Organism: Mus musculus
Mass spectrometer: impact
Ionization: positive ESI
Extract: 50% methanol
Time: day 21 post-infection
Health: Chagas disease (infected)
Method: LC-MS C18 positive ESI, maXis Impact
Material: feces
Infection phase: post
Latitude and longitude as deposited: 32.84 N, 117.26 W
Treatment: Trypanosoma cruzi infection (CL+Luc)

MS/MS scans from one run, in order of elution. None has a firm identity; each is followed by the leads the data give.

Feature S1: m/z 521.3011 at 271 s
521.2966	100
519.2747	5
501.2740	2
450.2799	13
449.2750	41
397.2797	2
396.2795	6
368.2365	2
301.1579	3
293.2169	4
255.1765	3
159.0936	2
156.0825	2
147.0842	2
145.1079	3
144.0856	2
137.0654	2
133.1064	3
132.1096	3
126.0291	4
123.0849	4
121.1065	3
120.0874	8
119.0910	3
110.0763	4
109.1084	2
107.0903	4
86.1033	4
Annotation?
Fragments with one fitting formula: 156.0825 C11H10N+, 145.1079 C5H13N4O+. Formula: undetermined. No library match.

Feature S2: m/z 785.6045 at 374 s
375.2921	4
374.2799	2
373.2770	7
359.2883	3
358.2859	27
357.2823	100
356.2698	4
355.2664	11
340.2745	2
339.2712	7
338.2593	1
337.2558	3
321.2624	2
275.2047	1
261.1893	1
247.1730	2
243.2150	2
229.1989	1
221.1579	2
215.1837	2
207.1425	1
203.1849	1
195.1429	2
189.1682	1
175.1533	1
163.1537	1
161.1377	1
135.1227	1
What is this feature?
Tentative composition C48H81O8+. This scan alone may not settle the call. (p = 0.56).
Fragment ions: 339.2712 C24H35O+ | 355.2664 C24H35O2+ | 357.2823 C24H37O2+ | 373.2770 C24H37O3+
Structure candidates for C24H40O4 [2M+H]+, most likely first: Deoxycholic acid, CC(CCC(=O)O)C1CCC2C3CCC4CC(O)CCC4(C)C3CC(O)C12C 0.30 | ChenoDeoxyCholic acid, CC(CCC(=O)O)C1CCC2C3C(O)CC4CC(O)CCC4(C)C3CCC12C 0.07 | Hyodeoxycholic acid, CC(CCC(=O)O)C1CCC2C3CC(O)C4CC(O)CCC4(C)C3CCC12C 0.03 | something else 0.60

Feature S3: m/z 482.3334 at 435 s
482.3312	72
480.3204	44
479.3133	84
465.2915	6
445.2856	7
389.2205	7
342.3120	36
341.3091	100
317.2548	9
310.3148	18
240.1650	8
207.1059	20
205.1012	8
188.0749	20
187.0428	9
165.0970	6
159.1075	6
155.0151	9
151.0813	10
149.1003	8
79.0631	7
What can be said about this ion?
Tentative formulas, best first: C27H48NO4S+ 0.33. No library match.

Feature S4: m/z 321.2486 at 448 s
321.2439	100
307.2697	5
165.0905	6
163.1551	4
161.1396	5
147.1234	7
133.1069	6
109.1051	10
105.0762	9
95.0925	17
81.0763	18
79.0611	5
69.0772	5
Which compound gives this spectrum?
Fragments with one fitting formula: 163.1551 C6H19N4O+, 161.1396 C6H17N4O+, 147.1234 C5H15N4O+. Formula: undetermined. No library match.
